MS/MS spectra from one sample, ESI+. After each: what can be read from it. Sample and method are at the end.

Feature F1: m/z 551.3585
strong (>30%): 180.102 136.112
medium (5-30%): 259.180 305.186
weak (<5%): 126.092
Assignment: Small ions: 136.112 C9H14N+. Tentative formulas, best first: C32H47N4O4+ 0.11. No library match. Elutes at 4.8 min.

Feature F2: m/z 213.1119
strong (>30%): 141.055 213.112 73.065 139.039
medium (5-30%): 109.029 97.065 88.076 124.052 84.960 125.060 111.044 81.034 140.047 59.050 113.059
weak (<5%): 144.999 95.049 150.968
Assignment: C11H17O4+; most likely C11H16O4 as [M+H]+. No structure assigned. Confidence 0.84. Elutes at 4.8 min.
Fragment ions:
  213.112: C11H17O4+ precursor
  141.055: C7H9O3+ loss of C4H8O
  139.039: C7H7O3+ loss of C4H10O
  125.060: C7H9O2+ loss of C4H8O2
  113.059: C6H9O2+
  111.044: C6H7O2+
  109.029: C6H5O2+
  97.065: C6H9O+
  95.049: C6H7O+
  81.034: C5H5O+
  73.065: C4H9O+
  59.050: C3H7O+

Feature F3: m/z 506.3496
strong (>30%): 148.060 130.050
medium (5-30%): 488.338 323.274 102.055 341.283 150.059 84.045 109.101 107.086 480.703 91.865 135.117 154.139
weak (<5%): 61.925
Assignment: Tentatively glutamylolithocholic acid, CC(CCC(=O)NC(CCC(=O)O)C(=O)O)C1CCC2C3CCC4CC(O)CCC4(C)C3CCC12C or a related isomer (C29H47NO6, [M+H]+). Confidence 0.51. Elutes at 4.8 min.
Candidates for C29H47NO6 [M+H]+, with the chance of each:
  glutamylolithocholic acid, CC(CCC(=O)NC(CCC(=O)O)C(=O)O)C1CCC2C3CCC4CC(O)CCC4(C)C3CCC12C, p=26%
  other, p=74%
Fragment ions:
  488.338: C29H46NO5+ loss of H2O
  341.283: C24H37O+
  323.274: C24H35+
  148.060: C5H10NO4+
  135.117: C10H15+
  130.050: C5H8NO3+
  109.101: C8H13+
  107.086: C8H11+
  102.055: C4H8NO2+
  84.045: C4H6NO+

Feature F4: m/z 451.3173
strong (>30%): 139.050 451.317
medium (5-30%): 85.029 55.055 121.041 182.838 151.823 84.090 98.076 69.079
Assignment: Small ions: 139.050 C6H7N2O2+, 85.029 C4H5O2+, 55.055 C4H7+. No formula scored well. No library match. Elutes at 4.8 min.

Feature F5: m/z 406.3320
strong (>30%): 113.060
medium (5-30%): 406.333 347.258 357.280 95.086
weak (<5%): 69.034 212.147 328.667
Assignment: C25H44NO3+; most likely C25H44NO3 as [M]+. No structure assigned. Confidence 0.72. Elutes at 4.9 min.
Fragment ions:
  406.333: C25H44NO3+ precursor
  347.258: C22H35O3+ loss of C3H9N
  113.060: C6H9O2+
  95.086: C7H11+
  69.034: C4H5O+

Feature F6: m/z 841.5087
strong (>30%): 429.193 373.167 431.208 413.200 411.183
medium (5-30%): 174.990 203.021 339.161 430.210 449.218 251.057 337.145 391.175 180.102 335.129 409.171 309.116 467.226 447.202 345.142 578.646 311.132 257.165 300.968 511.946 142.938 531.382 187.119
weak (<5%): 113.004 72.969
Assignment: Tentatively the lipid LPE O-14:1 (C19H40NO6P, [2M+Na]+). This ion alone may not settle the call. Confidence 0.58. Elutes at 4.9 min.
Fragment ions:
  430.210: C15H39NNaO7P2+
  180.102: C10H14NO2+
  174.990: C4H4N2O4P+

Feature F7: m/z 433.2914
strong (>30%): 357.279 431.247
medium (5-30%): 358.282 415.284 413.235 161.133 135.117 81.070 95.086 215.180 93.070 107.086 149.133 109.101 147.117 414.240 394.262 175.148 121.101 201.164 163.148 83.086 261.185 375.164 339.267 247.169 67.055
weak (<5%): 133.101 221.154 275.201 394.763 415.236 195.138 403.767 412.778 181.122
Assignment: Small ions: 163.148 C12H19+, 161.133 C12H17+, 149.133 C11H17+, 147.117 C11H15+, 135.117 C10H15+, 121.101 C9H13+, 109.101 C8H13+, 107.086 C8H11+, 95.086 C7H11+, 93.070 C7H9+, 83.086 C6H11+, 81.070 C6H9+, 67.055 C5H7+. No formula scored well. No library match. Elutes at 4.9 min.

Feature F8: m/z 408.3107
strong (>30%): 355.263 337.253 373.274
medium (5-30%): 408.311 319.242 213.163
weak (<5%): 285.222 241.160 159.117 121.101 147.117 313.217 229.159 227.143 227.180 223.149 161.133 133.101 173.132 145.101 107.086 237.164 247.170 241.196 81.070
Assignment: Tentatively 7alpha-hydroxy-3-oxo-5beta-cholan-24-oate, CC(CCC(=O)O)C1CCC2C3C(O)CC4CC(=O)CCC4(C)C3CCC12C or a related isomer (C24H38O4, [M+NH4]+). Confidence 0.67. Elutes at 4.9 min.
Candidates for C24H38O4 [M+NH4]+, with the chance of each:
  Apocholic acid, CC(CCC(=O)O)C1CCC2=C3CCC4CC(O)CCC4(C)C3CC(O)C21C, p=30%
  7alpha-hydroxy-3-oxo-5beta-cholan-24-oate, CC(CCC(=O)O)C1CCC2C3C(O)CC4CC(=O)CCC4(C)C3CCC12C, p=12%
  other, p=58%
Fragment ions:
  408.311: C24H42NO4+ precursor
  373.274: C24H37O3+ loss of H2O + NH3
  355.263: C24H35O2+ loss of 2 H2O + NH3
  337.253: C24H33O+ loss of H9NO3
  319.242: C24H31+ loss of H11NO4
  213.163: C16H21+

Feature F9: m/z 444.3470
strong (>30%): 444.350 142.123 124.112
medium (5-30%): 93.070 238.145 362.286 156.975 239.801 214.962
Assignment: Ion formula probably C28H46NO3+. Confidence 0.87. Elutes at 5.0 min.
Fragment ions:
  444.350: C28H46NO3+ precursor
  238.145: C13H20NO3+
  142.123: C8H16NO+
  124.112: C8H14N+
  93.070: C7H9+

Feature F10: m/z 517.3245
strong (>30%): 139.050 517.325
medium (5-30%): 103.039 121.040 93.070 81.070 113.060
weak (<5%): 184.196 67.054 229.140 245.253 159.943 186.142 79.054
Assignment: Small ions: 139.050 C6H7N2O2+, 113.060 C6H9O2+, 103.039 C4H7O3+, 93.070 C7H9+, 81.070 C6H9+. No formula scored well. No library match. Elutes at 5.0 min.

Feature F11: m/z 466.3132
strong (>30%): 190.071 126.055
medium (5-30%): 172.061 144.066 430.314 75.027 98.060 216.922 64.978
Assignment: Small ions: 144.066 C6H10NO3+, 126.055 C6H8NO2+. Tentative formulas, best first: C24H45NNaO6+ 0.15. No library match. Elutes at 5.0 min.

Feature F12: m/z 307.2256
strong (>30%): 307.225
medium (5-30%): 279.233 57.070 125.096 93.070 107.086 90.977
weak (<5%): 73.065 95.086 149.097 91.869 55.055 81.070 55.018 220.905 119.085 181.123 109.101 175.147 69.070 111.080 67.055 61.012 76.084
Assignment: Small ions: 149.097 C10H13O+, 125.096 C8H13O+, 119.085 C9H11+, 109.101 C8H13+, 107.086 C8H11+, 95.086 C7H11+, 93.070 C7H9+, 81.070 C6H9+, 73.065 C4H9O+, 69.070 C5H9+, 67.055 C5H7+, 57.070 C4H9+, 55.055 C4H7+, 55.018 C3H3O+. No formula scored well. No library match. Elutes at 5.1 min.

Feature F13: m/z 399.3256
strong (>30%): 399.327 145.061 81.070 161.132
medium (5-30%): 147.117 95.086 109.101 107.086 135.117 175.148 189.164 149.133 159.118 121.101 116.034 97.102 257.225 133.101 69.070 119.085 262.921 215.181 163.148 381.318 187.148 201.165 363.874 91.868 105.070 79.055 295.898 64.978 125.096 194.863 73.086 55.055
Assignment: Composition C27H43O2+; not identified further. Confidence 1.00. Elutes at 5.1 min.
Candidates, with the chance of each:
  3beta,7beta-Dihydroxy-5beta-cholestan-26-oic acid, CC(CCCC(C)C1CCC2C3C(O)CC4CC(O)CCC4(C)C3CCC12C)C(=O)O as [M+H-2H2O]+, p=11%
  3-hydroxy-5-cholestenoic acid, CC(CCCC(C)C1CCC2C3CC=C4CC(O)CCC4(C)C3CCC12C)C(=O)O as [M+H-H2O]+, p=10%
  other, p=79%
Fragment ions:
  399.327: C27H43O2+ precursor
  201.165: C15H21+
  189.164: C14H21+
  187.148: C14H19+
  175.148: C13H19+
  163.148: C12H19+
  161.132: C12H17+
  159.118: C12H15+
  149.133: C11H17+
  147.117: C11H15+
  135.117: C10H15+
  133.101: C10H13+
  125.096: C8H13O+
  121.101: C9H13+
  119.085: C9H11+
  109.101: C8H13+
  107.086: C8H11+
  105.070: C8H9+
  97.102: C7H13+
  95.086: C7H11+
  81.070: C6H9+
  79.055: C6H7+
  69.070: C5H9+
  55.055: C4H7+

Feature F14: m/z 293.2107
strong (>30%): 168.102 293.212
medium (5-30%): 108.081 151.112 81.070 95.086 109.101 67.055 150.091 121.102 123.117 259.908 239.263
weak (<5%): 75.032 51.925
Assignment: Ion formula probably C18H29O3+. This ion alone may not settle the call. Elutes at 5.1 min.

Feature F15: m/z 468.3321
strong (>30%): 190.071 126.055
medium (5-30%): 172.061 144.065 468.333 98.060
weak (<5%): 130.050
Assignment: Small ions: 172.061 C7H10NO4+, 144.065 C6H10NO3+, 126.055 C6H8NO2+, 98.060 C5H8NO+. No formula scored well. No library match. Elutes at 5.2 min.

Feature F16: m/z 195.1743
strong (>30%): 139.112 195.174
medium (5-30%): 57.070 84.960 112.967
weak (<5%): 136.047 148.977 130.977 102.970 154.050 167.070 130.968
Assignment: C13H23O+; most likely C13H22O as [M+H]+. No structure assigned. Confidence 0.82. Elutes at 5.2 min.
Fragment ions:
  195.174: C13H23O+ precursor
  139.112: C9H15O+ loss of C4H8
  57.070: C4H9+

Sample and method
Organism: Homo sapiens
Mass spectrometer: Q Exactive
Sample metadata: material: feces; clinical group: rheumatoid arthritis; time: 14 days before diet; treatment: Rox diet
Data set: Pilot Data - Human Rheumatoid arthritis
